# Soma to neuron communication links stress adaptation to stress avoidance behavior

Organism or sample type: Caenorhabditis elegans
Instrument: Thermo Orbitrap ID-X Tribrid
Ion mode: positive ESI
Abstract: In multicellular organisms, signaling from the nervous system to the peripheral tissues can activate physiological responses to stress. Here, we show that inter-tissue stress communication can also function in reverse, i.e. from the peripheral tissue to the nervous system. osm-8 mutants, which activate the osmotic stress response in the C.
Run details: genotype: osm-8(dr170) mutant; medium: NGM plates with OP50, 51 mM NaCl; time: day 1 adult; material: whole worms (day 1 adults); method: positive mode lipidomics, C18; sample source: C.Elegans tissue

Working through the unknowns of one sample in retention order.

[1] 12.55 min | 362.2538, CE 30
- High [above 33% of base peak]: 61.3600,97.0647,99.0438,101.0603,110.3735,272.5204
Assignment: Ion formula probably C18H36NO6+. The spectrum may be mixed.
Assigned peaks: 97.0647 = C6H9O+; 99.0438 = C5H7O2+; 101.0603 = C5H9O2+

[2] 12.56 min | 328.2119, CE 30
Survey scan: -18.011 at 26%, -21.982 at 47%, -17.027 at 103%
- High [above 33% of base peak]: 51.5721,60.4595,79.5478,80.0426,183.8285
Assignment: Ion formula probably C17H30NO5+. A better scan would help confirm this. Some main peaks are unassigned, so the spectrum may be mixed.

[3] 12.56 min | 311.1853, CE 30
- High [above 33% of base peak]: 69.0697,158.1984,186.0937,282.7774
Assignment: Ion formula probably C17H27O5+. This ion alone may not settle the call. Some main peaks are unassigned, so the spectrum may be mixed. The spectrum may be mixed.

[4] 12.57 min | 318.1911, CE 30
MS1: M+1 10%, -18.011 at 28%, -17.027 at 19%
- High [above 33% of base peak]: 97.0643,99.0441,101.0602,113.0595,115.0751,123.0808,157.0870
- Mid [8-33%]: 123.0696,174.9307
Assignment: Ion formula probably C15H28NO6+.
Assigned peaks: 97.0643 = C6H9O+; 99.0441 = C5H7O2+; 101.0602 = C5H9O2+; 113.0595 = C6H9O2+; 115.0751 = C6H11O2+; 123.0808 = C8H11O+ loss of C7H17NO5

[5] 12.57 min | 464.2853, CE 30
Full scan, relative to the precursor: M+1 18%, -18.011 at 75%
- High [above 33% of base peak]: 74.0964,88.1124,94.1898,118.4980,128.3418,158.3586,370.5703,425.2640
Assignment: Ion formula probably C22H42NO9+. This ion alone may not settle the call. Some main peaks are unassigned, so the spectrum may be mixed.

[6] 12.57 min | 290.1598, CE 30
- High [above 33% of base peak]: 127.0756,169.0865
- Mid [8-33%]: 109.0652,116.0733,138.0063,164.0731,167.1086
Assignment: C13H24NO6+; most likely C13H20O6 as [M+NH4]+. No structure assigned. A better scan would help confirm this. The spectrum may be mixed.
Assigned peaks: 109.0652 = C7H9O+ loss of C6H15NO5; 127.0756 = C7H11O2+ loss of C6H13NO4; 169.0865 = C9H13O3+ loss of C4H11NO3

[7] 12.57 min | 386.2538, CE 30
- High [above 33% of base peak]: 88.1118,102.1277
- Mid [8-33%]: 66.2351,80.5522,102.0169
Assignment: Ion formula probably C20H36NO6+. A better scan would help confirm this. The spectrum may be mixed.
Assigned peaks: 88.1118 = C5H14N+; 102.1277 = C6H16N+

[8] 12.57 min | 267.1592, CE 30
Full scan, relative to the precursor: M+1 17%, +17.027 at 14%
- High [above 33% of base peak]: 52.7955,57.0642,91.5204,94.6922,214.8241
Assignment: Ion formula C15H23O4+; adduct and structure open. A better scan would help confirm this. Some main peaks are unassigned, so the spectrum may be mixed.
